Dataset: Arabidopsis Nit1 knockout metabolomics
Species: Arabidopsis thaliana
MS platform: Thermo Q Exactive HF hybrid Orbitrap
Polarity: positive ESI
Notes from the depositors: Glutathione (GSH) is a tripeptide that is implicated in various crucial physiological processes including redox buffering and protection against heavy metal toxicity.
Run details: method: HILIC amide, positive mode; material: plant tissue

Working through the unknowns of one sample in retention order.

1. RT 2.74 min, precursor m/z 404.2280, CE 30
85.0284 3
121.1015 3
123.0803 4 C8H11O+
147.0440 3
149.0961 3
161.1324 4
175.0390 18 C10H7O3+
179.1425 2
189.1274 4 C13H17O+
207.0653 100 C11H11O4+
207.1378 9 C13H19O2+
225.0757 34
225.1479 6 C13H21O3+
369.1177 3
ID: C19H34NO8+; most likely C19H30O8 as [M+NH4]+. No structure assigned. Estimated probability 0.89. The spectrum may be mixed.

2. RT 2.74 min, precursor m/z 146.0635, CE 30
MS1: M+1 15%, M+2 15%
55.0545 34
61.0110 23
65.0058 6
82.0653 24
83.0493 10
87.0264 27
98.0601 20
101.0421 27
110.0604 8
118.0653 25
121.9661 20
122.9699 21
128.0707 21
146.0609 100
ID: Precursor loses CH3NO to 101.0421, CH4S to 98.0601. Ranked ion formulas (unconfirmed): C6H12NOS+ 0.79. Assuming C6H12NOS+: fragment formulas: 110.0604 C6H8NO+, 101.0421 C5H9S+, 98.0601 C5H8NO+, 87.0264 C4H7S+, 83.0493 C5H7O+, 82.0653 C5H8N+, 65.0058 CH5OS+, 61.0110 C2H5S+, 55.0545 C4H7+.

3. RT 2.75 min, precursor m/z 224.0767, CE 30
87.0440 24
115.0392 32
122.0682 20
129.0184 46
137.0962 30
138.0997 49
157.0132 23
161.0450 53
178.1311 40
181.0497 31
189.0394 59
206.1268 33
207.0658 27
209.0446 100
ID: Precursor loses H2O + NH3 to 189.0394. Fragments with one fitting formula: 161.0450 C6H9O5+, 115.0392 C5H7O3+, 87.0440 C4H7O2+.
